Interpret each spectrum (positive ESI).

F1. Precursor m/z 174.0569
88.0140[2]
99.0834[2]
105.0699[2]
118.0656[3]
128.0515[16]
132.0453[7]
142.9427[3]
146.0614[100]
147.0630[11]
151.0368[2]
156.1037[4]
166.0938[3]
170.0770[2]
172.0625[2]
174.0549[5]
Ion formula probably C10H8NO2+. This scan alone may not settle the call. Estimated probability 0.90. Elutes at 147 s.
Fragment ions: 132.0453: C8H6NO+ loss of C2H2O; 146.0614: C9H8NO+ loss of CO; 174.0549: precursor
Candidates, with the chance of each: 0.07 N-Phenylmaleimide, O=C1C=CC(=O)N1c1ccccc1 as [M+H]+; 0.05 (2-oxo-2,3-dihydro-1H-indol-3-yl)acetic acid, O=C(O)CC1C(O)=Nc2ccccc21 as [M+H-H2O]+; 0.88 none of these

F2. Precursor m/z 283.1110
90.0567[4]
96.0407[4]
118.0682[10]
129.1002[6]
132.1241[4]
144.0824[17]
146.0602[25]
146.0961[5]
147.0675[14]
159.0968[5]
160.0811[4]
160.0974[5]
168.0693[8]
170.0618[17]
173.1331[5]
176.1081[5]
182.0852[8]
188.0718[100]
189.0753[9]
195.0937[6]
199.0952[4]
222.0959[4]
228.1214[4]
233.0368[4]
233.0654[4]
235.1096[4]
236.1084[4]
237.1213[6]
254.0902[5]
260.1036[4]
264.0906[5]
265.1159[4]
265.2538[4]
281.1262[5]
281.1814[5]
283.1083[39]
C16H15N2O3+; most likely C16H14N2O3 as [M+H]+. No structure assigned. This scan alone may not settle the call. Estimated probability 0.71. Elutes at 140 s.
Fragment ions: 90.0567: C3H8NO2+ loss of C13H7NO; 144.0824: C10H10N+ loss of C6H5NO3; 146.0602: C9H8NO+ loss of C7H7NO2; 146.0961: C10H12N+ loss of C6H3NO3; 170.0618: C11H8NO+ loss of C5H7NO2; 188.0718: C11H10NO2+ loss of C5H5NO; 195.0937: C13H11N2+ loss of C3H4O3; 283.1083: precursor

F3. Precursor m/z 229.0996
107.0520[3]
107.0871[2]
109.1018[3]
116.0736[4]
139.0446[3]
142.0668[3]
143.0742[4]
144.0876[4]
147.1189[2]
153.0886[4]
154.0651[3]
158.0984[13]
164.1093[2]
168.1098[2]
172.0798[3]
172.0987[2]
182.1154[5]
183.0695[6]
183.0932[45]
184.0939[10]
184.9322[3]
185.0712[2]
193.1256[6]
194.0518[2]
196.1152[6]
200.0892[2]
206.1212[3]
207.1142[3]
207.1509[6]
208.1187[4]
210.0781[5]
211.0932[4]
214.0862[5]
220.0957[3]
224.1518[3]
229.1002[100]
C13H13N2O2+; most likely C13H12N2O2 as [M+H]+. No structure assigned. This scan alone may not settle the call. Estimated probability 0.78. Elutes at 138 s.
Fragment ions: 142.0668: C10H8N+ loss of C3H5NO2; 154.0651: C11H8N+ loss of C2H5NO2; 158.0984: C11H12N+ loss of C2HNO2; 183.0932: C12H11N2+ loss of CH2O2; 185.0712: C11H9N2O+ loss of C2H4O; 229.1002: precursor

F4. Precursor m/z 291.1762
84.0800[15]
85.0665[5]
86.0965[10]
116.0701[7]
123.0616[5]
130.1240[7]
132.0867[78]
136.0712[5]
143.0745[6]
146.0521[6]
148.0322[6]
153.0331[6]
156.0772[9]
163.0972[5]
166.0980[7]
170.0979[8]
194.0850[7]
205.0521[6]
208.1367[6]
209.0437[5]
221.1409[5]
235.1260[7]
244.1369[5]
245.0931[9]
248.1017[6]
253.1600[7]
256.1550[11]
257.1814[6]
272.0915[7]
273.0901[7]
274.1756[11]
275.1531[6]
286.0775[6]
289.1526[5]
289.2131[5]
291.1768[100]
Ion formula probably C13H27N2O3S+. This scan alone may not settle the call. Elutes at 140 s.

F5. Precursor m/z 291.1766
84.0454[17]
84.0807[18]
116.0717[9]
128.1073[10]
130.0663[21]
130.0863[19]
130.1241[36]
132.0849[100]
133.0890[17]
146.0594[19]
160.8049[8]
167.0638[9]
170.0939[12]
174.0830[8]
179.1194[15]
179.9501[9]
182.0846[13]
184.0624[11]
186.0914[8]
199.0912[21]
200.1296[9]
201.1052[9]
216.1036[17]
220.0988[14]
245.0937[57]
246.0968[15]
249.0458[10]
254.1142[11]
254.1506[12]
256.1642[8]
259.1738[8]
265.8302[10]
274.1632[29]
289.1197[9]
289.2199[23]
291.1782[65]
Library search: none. Formula: undetermined. Low-mass fragments fit 130.1241 C7H16NO+, 116.0717 C5H10NO2+, 84.0807 C5H10N+, 84.0454 C4H6NO+. Elutes at 142 s.

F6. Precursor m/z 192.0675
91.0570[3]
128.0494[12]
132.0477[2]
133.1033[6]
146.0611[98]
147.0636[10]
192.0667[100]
C10H10NO3+; most likely C10H9NO3 as [M+H]+. No structure assigned. This scan alone may not settle the call. Estimated probability 0.85. Elutes at 142 s.
Fragment ions: 128.0494: C9H6N+ loss of CH2O2 + H2O; 146.0611: C9H8NO+ loss of CH2O2; 192.0667: precursor
Candidates for C10H9NO3 [M+H]+, with the chance of each: 0.18 (2-oxo-2,3-dihydro-1H-indol-3-yl)acetic acid, O=C(O)CC1C(O)=Nc2ccccc21; 0.05 3-oxo-2,4-dihydro-1H-quinoline-2-carboxylic acid, O=C(O)C1Nc2ccccc2CC1=O; 0.03 2-oxo-1,2,3,4-tetrahydroquinoline-4-carboxylic acid, O=C(O)C1CC(O)=Nc2ccccc21; 0.03 5-hydroxyindole-3-acetic acid, O=C(O)Cc1c[nH]c2ccc(O)cc12; 0.71 none of these

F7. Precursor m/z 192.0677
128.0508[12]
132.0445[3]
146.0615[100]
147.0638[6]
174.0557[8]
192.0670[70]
Composition C10H10NO3+; not identified further. This scan alone may not settle the call. Estimated probability 0.94. Elutes at 144 s.
Fragment ions: 128.0508: C9H6N+ loss of CH2O2 + H2O; 146.0615: C9H8NO+ loss of CH2O2; 174.0557: C10H8NO2+ loss of H2O; 192.0670: precursor

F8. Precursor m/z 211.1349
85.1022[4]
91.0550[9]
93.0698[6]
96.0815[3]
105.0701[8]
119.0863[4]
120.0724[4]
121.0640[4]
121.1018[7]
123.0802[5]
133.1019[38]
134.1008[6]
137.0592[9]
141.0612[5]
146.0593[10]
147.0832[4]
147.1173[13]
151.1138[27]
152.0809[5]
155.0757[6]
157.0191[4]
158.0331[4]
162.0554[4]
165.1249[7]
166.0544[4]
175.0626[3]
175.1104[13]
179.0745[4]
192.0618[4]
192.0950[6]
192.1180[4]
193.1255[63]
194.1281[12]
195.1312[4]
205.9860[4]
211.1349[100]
Composition C12H19O3+; not identified further. Elutes at 148 s.

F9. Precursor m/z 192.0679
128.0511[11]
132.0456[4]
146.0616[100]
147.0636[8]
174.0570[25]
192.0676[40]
Likely (2-oxo-2,3-dihydro-1H-indol-3-yl)acetic acid, O=C(O)CC1C(O)=Nc2ccccc21 (C10H9NO3, [M+H]+). Likely class: Indoles and derivatives. Estimated probability 0.78. Elutes at 145 s.
Fragment ions: 128.0511: C9H6N+ loss of CH2O2 + H2O; 146.0616: C9H8NO+ loss of CH2O2; 174.0570: C10H8NO2+ loss of H2O; 192.0676: precursor
Candidates for C10H9NO3 [M+H]+, with the chance of each: 0.78 (2-oxo-2,3-dihydro-1H-indol-3-yl)acetic acid, O=C(O)CC1C(O)=Nc2ccccc21; 0.03 4-hydroxy-1,2-dihydroquinoline-2-carboxylic acid, O=C(O)C1C=C(O)c2ccccc2N1; 0.19 none of these

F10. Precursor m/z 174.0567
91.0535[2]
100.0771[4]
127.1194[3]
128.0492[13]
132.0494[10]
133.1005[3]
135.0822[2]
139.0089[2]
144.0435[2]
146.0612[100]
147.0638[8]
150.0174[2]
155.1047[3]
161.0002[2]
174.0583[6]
Ion formula probably C10H8NO2+. This scan alone may not settle the call. Estimated probability 0.84. Elutes at 148 s.
Fragment ions: 128.0492: C9H6N+ loss of CH2O2; 146.0612: C9H8NO+ loss of CO
Candidates, with the chance of each: 0.18 (2-oxo-2,3-dihydro-1H-indol-3-yl)acetic acid, O=C(O)CC1C(O)=Nc2ccccc21 as [M+H-H2O]+; 0.03 N-Phenylmaleimide, O=C1C=CC(=O)N1c1ccccc1 as [M+H]+; 0.79 none of these

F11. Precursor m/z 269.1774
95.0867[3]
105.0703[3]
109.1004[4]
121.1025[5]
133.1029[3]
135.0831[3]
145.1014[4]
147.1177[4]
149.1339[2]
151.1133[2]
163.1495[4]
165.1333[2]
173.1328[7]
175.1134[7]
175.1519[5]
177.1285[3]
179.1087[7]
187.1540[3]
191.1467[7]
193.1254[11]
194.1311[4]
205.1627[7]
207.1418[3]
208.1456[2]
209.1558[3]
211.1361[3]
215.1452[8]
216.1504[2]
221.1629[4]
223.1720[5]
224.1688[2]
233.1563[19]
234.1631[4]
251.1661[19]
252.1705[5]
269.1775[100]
C15H25O4+; most likely C15H24O4 as [M+H]+. No structure assigned. Estimated probability 0.84. Elutes at 145 s.
Fragment ions: 95.0867: C7H11+ loss of C8H14O4; 105.0703: C8H9+ loss of C7H16O4; 109.1004: C8H13+ loss of C7H12O4; 121.1025: C9H13+ loss of C6H12O4; 133.1029: C10H13+ loss of C5H12O4; 145.1014: C11H13+ loss of C4H12O4; 147.1177: C11H15+ loss of C4H10O4; 149.1339: C11H17+ loss of C4H8O4; 151.1133: C10H15O+ loss of C5H10O3; 163.1495: C12H19+ loss of C3H6O4; 173.1328: C13H17+ loss of C2H8O4; 175.1134: C12H15O+ loss of C3H10O3; 177.1285: C12H17O+ loss of C3H8O3; 179.1087: C11H15O2+ loss of C4H10O2; 209.1558: C13H21O2+ loss of C2H4O2; 215.1452: C15H19O+ loss of 3 H2O; 223.1720: C14H23O2+ loss of CH2O2; 233.1563: C15H21O2+ loss of 2 H2O; 251.1661: C15H23O3+ loss of H2O; 269.1775: precursor
Candidates for C15H24O4 [M+H]+, with the chance of each: 0.10 Deoxydihydro-artemisinin, CC1CCC2C(C)C(O)OC3OC4(C)CCC1C32O4; 0.03 CC1CCC2C(C)COC3OC4(C)CCC1C32OO4; 0.87 none of these

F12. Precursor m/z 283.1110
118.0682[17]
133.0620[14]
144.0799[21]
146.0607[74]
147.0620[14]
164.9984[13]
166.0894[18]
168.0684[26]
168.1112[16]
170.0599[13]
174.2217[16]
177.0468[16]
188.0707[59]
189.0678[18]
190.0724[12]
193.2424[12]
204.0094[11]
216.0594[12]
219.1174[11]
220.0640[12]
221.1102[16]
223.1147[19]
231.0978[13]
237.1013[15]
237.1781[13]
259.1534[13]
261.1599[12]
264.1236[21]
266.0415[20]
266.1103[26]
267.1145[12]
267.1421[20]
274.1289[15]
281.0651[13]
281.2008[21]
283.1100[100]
Ion formula probably C16H15N2O3+. This scan alone may not settle the call. Elutes at 142 s.

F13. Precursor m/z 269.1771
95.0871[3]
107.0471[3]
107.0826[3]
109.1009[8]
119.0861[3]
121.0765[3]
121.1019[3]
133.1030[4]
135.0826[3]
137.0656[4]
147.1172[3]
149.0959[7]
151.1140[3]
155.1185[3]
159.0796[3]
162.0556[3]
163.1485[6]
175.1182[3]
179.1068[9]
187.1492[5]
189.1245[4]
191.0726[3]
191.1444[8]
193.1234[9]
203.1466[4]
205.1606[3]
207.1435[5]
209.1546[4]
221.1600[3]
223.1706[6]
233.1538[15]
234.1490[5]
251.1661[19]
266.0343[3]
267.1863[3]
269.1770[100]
Composition C15H25O4+; not identified further. This scan alone may not settle the call. Estimated probability 0.91. Elutes at 146 s.
Fragment ions: 95.0871: C7H11+ loss of C8H14O4; 109.1009: C8H13+ loss of C7H12O4; 119.0861: C9H11+ loss of C6H14O4; 121.1019: C9H13+ loss of C6H12O4; 133.1030: C10H13+ loss of C5H12O4; 147.1172: C11H15+ loss of C4H10O4; 149.0959: C10H13O+ loss of C5H12O3; 163.1485: C12H19+ loss of C3H6O4; 179.1068: C11H15O2+ loss of C4H10O2; 187.1492: C14H19+ loss of CH6O4; 191.1444: C13H19O+ loss of C2H6O3; 193.1234: C12H17O2+ loss of C3H8O2; 205.1606: C14H21O+ loss of CH2O2 + H2O; 209.1546: C13H21O2+ loss of C2H4O2; 223.1706: C14H23O2+ loss of CH2O2; 233.1538: C15H21O2+ loss of 2 H2O; 251.1661: C15H23O3+ loss of H2O; 269.1770: precursor

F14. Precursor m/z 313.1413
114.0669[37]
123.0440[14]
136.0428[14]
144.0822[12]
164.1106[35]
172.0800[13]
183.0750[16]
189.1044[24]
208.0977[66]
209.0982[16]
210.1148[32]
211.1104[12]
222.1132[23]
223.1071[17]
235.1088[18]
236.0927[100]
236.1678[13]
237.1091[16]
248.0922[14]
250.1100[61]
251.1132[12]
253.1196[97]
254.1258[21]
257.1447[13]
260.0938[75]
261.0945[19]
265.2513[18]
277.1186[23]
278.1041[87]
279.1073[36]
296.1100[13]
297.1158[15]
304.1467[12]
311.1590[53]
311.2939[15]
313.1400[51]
Ion formula probably C14H21N2O6+. Estimated probability 0.80. Elutes at 142 s.
Fragment ions: 123.0440: C7H7O2+ loss of C7H14N2O4; 144.0822: C10H10N+ loss of C4H11NO6; 189.1044: C11H13N2O+ loss of C3H8O5; 208.0977: C11H14NO3+ loss of C3H7NO3; 210.1148: C11H16NO3+ loss of C3H5NO3; 211.1104: C10H15N2O3+ loss of C4H6O3; 222.1132: C12H16NO3+ loss of C2H5NO3; 223.1071: C11H15N2O3+ loss of C3H6O3; 235.1088: C12H15N2O3+ loss of C2H6O3; 236.0927: C12H14NO4+ loss of C2H7NO2; 237.1091: C8H17N2O6+ loss of C6H4; 248.0922: C13H14NO4+ loss of CH7NO2; 250.1100: C13H16NO4+ loss of CH5NO2; 253.1196: C12H17N2O4+ loss of C2H4O2; 260.0938: C14H14NO4+ loss of 2 H2O + NH3; 277.1186: C14H17N2O4+ loss of 2 H2O; 278.1041: C14H16NO5+ loss of H2O + NH3; 313.1400: precursor

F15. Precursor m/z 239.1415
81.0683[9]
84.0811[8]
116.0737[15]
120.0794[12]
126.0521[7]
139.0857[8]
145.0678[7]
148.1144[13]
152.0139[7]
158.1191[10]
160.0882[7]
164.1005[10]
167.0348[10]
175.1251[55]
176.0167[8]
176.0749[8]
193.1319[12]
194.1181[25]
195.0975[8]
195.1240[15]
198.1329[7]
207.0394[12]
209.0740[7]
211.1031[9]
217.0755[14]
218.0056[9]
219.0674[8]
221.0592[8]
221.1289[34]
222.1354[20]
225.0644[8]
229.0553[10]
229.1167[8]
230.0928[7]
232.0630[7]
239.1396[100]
Composition C12H19N2O3+; not identified further. This scan alone may not settle the call. Elutes at 141 s.

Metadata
Source: Mus musculus
Acquired on: maXis
Preparation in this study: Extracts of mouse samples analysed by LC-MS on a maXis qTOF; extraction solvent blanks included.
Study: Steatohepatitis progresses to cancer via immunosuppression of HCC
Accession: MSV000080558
